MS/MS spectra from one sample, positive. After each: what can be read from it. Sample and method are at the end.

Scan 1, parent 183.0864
159.9693   12 | 147.0652   52 <C6H11O4+ (2 H2O lost)> | 141.9587   12 | 137.0794   8
131.9743   16 | 129.0546   56 <C6H9O3+ (3 H2O lost)> | 117.0547   8 <C5H9O3+ (CH6O3 lost)> | 113.9638   38
111.0441   71 <C6H7O2+ (H8O4 lost)> | 103.0390   24 <C4H7O3+ (C2H8O3 lost)> | 101.0598   9 <C5H9O2+ (CH6O4 lost)> | 99.0441   71 <C5H7O2+ (CH8O4 lost)>
91.0391   7 <C3H7O3+ (C3H8O3 lost)> | 90.9478   7 | 87.0442   45 <C4H7O2+ (C2H8O4 lost)> | 85.0286   78 <C4H5O2+ (C2H10O4 lost)>
83.0493   100 <C5H7O+> | 81.0337   16 <C5H5O+>
Likely Mannitol, OCC(O)C(O)C(O)C(O)CO or a close isomer (C6H14O6, [M+H]+). tR 0.5 min.
Candidates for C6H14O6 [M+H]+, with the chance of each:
- Mannitol, OCC(O)C(O)C(O)C(O)CO: 72%
- other: 28%

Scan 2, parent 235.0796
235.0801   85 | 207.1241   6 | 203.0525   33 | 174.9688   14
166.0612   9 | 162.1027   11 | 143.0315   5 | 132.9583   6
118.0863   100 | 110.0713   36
Ion formula probably C7H16NaO7+. Another ion of the same compound would help confirm this. tR 0.5 min.

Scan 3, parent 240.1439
222.0749   13 | 208.0598   62 | 205.0711   36 | 194.0807   11
192.0766   34 | 187.0604   92 | 145.0696   14 | 145.0496   21 <C6H9O4+ (C3H13NO2 lost)>
144.0657   10 <C6H10NO3+ (C3H12O3 lost)> | 127.0391   70 <C6H7O3+> | 124.0393   100 <C6H6NO2+> | 117.0550   62 <C5H9O3+>
111.0441   48 <C6H7O2+> | 109.0288   50 <C6H5O2+> | 99.0443   15 <C5H7O2+> | 97.0286   34 <C5H5O2+>
85.0286   100 <C4H5O2+> | 81.0337   24 <C5H5O+>
Ion formula probably C9H22NO6+. Another ion of the same compound would help confirm this. tR 0.6 min.

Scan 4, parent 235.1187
235.1191   100 <precursor> | 217.1085   2 <C11H13N4O+ (H2O lost)> | 207.1241   4 <C10H15N4O+ (CO lost)> | 203.0528   7
189.1322   1 | 174.9691   3 | 166.0611   5 <C7H8N3O2+ (C4H7N lost)> | 162.1027   7 <C9H12N3+ (C2H3NO2 lost)>
143.0314   1 | 138.0663   2 <C6H8N3O+ (C5H7NO lost)> | 132.9583   2 | 118.0863   18 <C5H12NO2+>
110.0713   21 <C5H8N3+ histidine immonium> | 97.0285   1 <C5H5O2+> | 85.0284   1 <C4H5O2+> | 83.0608   1 <C4H7N2+ (piece *Cc1cnc[nH]1)>
82.0528   2
Likely Cyclo(his-pro), O=C1C(Cc2cnc[nH]2)N=C(O)C2CCCN12 (C11H14N4O2, [M+H]+). tR 0.6 min.
Candidates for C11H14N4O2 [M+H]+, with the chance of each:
- Cyclo(his-pro), O=C1C(Cc2cnc[nH]2)N=C(O)C2CCCN12: 73%
- other: 27%

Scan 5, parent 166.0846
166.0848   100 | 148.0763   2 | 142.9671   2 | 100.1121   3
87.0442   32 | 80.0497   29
By mass alone: 87.0442 C4H7O2+, 80.0497 C5H6N+. Formula: undetermined. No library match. tR 0.6 min.

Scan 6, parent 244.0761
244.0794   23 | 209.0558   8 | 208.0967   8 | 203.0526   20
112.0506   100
By mass alone: 112.0506 C4H6N3O+. Tentative formulas, best first: C9H14N3O3S+ 0.26. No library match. tR 0.6 min.

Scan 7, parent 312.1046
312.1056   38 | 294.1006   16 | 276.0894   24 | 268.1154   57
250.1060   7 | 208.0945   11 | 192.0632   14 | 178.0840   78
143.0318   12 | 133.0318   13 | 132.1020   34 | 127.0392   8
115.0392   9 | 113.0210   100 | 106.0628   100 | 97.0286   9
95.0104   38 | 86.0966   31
Losses from the precursor: CO2 to 268.1154. By mass alone: 132.1020 C6H14NO2+, 127.0392 C6H7O3+, 115.0392 C5H7O3+, 97.0286 C5H5O2+, 86.0966 C5H12N+. Often a marker: 86.0966 (leucine or isoleucine immonium); isomers are possible. Formula: undetermined. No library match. tR 0.6 min.

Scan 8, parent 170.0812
170.0813   100 <precursor> | 152.0707   66 <C8H10NO2+ (H2O lost)> | 134.0600   29 <C8H8NO+ (2 H2O lost)> | 122.0600   4 <C7H8NO+ (CH4O2 lost)>
110.0601   4 <C6H8NO+ (C2H4O2 lost)> | 108.0444   5 <C6H6NO+ (C2H6O2 lost)>
Likely pyridoxine, Cc1ncc(CO)c(CO)c1O (C8H11NO3, [M+H]+). tR 0.6 min.
Candidates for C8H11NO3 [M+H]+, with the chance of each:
- pyridoxine, Cc1ncc(CO)c(CO)c1O: 79%
- other: 21%

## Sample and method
Organism or sample type: Fusarium culmorum
Acquired on: Q-Exactive
Preparation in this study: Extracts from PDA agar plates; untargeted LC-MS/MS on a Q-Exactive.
Run details: medium: PDA agar; treatment: monoculture
Dataset: Fusarium - Serratia Interaction
Tags: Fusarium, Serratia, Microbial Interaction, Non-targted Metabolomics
